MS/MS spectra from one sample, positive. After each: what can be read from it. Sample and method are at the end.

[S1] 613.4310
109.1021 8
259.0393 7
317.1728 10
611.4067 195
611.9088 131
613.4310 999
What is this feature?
Ion formula probably C32H62NaO9+. Another ion of the same compound would help confirm this. tR 8.5 min.

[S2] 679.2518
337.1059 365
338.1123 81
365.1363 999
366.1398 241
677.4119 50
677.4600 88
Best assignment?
Tentative formulas, best first: C40H39O10+ 0.20. tR 9.5 min.

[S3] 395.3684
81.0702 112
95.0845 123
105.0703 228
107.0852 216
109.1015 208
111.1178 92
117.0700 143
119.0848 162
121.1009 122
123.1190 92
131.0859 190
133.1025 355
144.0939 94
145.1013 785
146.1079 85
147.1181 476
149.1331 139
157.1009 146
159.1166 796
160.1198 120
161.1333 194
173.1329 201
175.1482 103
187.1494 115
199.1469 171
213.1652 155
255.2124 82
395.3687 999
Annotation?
Ion formula probably C29H47+. Class: Steroids and steroid derivatives. Confidence 0.88. tR 9.2 min.
Possible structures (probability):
- Ikshusterol, CCC(CCC(C)C1CCC2C3C(O)C=C4CC(O)CCC4(C)C3CCC12C)C(C)C as [M+H-2H2O]+: 19%
- Stigmast-4-ene-3,6-diol, CCC(CCC(C)C1CCC2C3CC(O)C4=CC(O)CCC4(C)C3CCC12C)C(C)C as [M+H-2H2O]+: 4%
- CCC(CCC(C)C1CCC2C3C=CC4=CC=CCC4(C)C3CCC12C)C(C)C as [M+H]+: 4%
- something else: 73%
Fragment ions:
- 81.0702: C6H9+
- 95.0845: C7H11+
- 105.0703: C8H9+
- 107.0852: C8H11+
- 109.1015: C8H13+
- 111.1178: C8H15+
- 117.0700: C9H9+
- 119.0848: C9H11+
- 121.1009: C9H13+
- 131.0859: C10H11+
- 133.1025: C10H13+
- 145.1013: C11H13+
- 147.1181: C11H15+
- 149.1331: C11H17+
- 157.1009: C12H13+
- 159.1166: C12H15+
- 161.1333: C12H17+
- 173.1329: C13H17+
- 175.1482: C13H19+
- 187.1494: C14H19+
- 199.1469: C15H19+
- 213.1652: C16H21+
- 255.2124: C19H27+
- 395.3687: C29H47+ (precursor)

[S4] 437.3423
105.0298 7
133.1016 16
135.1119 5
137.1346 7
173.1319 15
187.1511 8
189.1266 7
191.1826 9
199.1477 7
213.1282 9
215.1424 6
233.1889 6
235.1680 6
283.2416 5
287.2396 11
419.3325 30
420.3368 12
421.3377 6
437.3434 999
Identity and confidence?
Ion formula probably C30H45O2+. Confidence 0.79. tR 8.9 min.
Fragment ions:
- 133.1016: C10H13+
- 137.1346: C10H17+
- 173.1319: C13H17+
- 189.1266: C13H17O+
- 199.1477: C15H19+
- 213.1282: C15H17O+
- 215.1424: C15H19O+
- 233.1889: C16H25O+
- 235.1680: C15H23O2+
- 283.2416: C21H31+
- 287.2396: C20H31O+
- 419.3325: C30H43O+ (H2O lost)
- 437.3434: C30H45O2+ (precursor)

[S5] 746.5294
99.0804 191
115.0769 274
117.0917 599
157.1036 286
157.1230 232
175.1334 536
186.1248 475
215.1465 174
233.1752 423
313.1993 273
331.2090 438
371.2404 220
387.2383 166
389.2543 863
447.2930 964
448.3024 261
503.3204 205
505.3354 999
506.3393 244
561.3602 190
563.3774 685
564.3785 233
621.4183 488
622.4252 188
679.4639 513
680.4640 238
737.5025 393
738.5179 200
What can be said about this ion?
Tentative formulas, best first: C40H77NO9P+ 0.08. tR 9.4 min.

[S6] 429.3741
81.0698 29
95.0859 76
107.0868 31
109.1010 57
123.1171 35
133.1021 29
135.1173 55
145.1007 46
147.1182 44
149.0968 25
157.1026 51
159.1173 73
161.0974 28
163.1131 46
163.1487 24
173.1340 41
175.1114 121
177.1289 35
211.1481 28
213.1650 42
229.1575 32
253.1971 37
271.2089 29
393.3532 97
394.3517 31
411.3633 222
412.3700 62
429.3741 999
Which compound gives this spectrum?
Tentatively CCC(CCC(C)C1CCC2C3C(=O)C=C4CC(O)CCC4(C)C3CCC12C)C(C)C or a related isomer (C29H48O2, [M+H]+). Class: Steroids and steroid derivatives. Confidence 0.51. tR 9.4 min.
Possible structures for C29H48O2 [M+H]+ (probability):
- CCC(CCC(C)C1CCC2C3C(=O)C=C4CC(O)CCC4(C)C3CCC12C)C(C)C: 24%
- 6alpha-hydroxystigmast-4-en-3-one, CCC(CCC(C)C1CCC2C3CC(O)C4=CC(=O)CCC4(C)C3CCC12C)C(C)C: 10%
- CCC(CCC(C)C1CCC2C3C(C=O)=C4CC(O)CCC4(C)C3CCC12C)C(C)C: 5%
- something else: 61%
Fragment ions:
- 81.0698: C6H9+
- 95.0859: C7H11+
- 107.0868: C8H11+
- 109.1010: C8H13+
- 123.1171: C9H15+
- 133.1021: C10H13+
- 135.1173: C10H15+
- 145.1007: C11H13+
- 147.1182: C11H15+
- 149.0968: C10H13O+
- 157.1026: C12H13+
- 159.1173: C12H15+
- 161.0974: C11H13O+
- 163.1131: C11H15O+
- 163.1487: C12H19+
- 173.1340: C13H17+
- 175.1114: C12H15O+
- 177.1289: C12H17O+
- 211.1481: C16H19+
- 213.1650: C16H21+
- 229.1575: C16H21O+
- 271.2089: C19H27O+
- 393.3532: C29H45+ (2 H2O lost)
- 411.3633: C29H47O+ (H2O lost)
- 429.3741: C29H49O2+ (precursor)

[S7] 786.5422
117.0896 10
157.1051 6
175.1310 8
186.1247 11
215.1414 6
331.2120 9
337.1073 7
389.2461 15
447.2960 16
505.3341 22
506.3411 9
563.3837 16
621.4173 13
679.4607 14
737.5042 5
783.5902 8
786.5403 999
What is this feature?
Probably PC O-36:6, C44H78NO7P, as [M+Na]+. Another ion of the same compound would help confirm this. Confidence 0.74. tR 9.5 min.
Fragment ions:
- 117.0896: C6H13O2+
- 186.1247: C11H17NNa+
- 786.5403: C44H78NNaO7P+ (precursor)

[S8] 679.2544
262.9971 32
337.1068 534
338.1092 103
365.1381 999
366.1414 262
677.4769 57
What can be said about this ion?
Tentative formulas, best first: C40H39O10+ 0.12. tR 8.2 min.

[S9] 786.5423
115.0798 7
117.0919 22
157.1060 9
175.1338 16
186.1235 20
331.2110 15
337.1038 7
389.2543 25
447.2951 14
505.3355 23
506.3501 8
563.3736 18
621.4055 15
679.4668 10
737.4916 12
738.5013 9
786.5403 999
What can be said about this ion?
Ion formula probably C44H78NNaO7P+. Another ion of the same compound would help confirm this. tR 9.5 min.

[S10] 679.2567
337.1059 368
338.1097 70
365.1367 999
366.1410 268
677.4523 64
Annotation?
Tentative formulas, best first: C33H43O15+ 0.29. tR 9.4 min.

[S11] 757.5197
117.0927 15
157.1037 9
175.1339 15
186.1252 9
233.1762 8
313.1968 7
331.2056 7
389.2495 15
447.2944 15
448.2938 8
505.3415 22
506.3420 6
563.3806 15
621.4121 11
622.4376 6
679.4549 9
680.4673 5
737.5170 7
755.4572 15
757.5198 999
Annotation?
Ion formula probably C42H75N2NaO6P+. Another ion of the same compound would help confirm this. Confidence 0.77. tR 9.4 min.
Fragment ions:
- 117.0927: C6H13O2+
- 175.1339: C9H19O3+
- 186.1252: C11H17NNa+
- 757.5198: C42H75N2NaO6P+ (precursor)

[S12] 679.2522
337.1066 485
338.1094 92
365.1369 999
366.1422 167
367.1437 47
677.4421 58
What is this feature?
Tentative formulas, best first: C40H39O10+ 0.16. tR 8.7 min.

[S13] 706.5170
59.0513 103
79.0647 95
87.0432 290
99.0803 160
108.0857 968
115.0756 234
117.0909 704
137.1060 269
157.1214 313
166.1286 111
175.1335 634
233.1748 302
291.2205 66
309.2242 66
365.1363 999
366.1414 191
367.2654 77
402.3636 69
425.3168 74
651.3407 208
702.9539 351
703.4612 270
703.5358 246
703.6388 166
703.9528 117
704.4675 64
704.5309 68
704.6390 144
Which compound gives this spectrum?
Ion formula probably C41H73NO6P+. Another ion of the same compound would help confirm this. tR 9.2 min.

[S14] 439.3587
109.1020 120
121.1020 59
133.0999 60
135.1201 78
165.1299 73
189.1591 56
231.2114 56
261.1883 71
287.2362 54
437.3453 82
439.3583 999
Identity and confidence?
Ion formula probably C30H47O2+. Confidence 0.51. tR 9.1 min.
Fragment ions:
- 109.1020: C8H13+
- 121.1020: C9H13+
- 133.0999: C10H13+
- 231.2114: C17H27+
- 261.1883: C17H25O2+
- 287.2362: C20H31O+
- 439.3583: C30H47O2+ (precursor)

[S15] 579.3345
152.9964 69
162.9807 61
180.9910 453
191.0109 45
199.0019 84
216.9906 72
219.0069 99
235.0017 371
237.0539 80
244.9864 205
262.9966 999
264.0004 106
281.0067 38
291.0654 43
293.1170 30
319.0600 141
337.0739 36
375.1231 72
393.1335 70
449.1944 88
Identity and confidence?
Likely formula C28H51O10P ([M+H]+, ion C28H52O10P+). This scan alone may not settle the call. Confidence 0.72. tR 8.2 min.
Possible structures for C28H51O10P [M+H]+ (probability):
- CCCCOC(=O)CC(C(=O)OCCCC)P(=O)(OCCCC)C(CC(=O)OCCCC)C(=O)OCCCC (in silico): 13%
- something else: 87%
Fragment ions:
- 152.9964: C3H6O5P+
- 162.9807: C4H4O5P+
- 180.9910: C4H6O6P+
- 216.9906: C7H6O6P+
- 244.9864: C8H6O7P+
- 393.1335: C16H26O9P+
- 449.1944: C20H34O9P+

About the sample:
Organism: Homo sapiens
Acquired on: maXis
Preparation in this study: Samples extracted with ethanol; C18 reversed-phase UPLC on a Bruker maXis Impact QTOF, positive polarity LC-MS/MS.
Material: skin swab
Method: C18 RP-UPLC maXis Impact positive mode
Clinical group: healthy late preterm infant
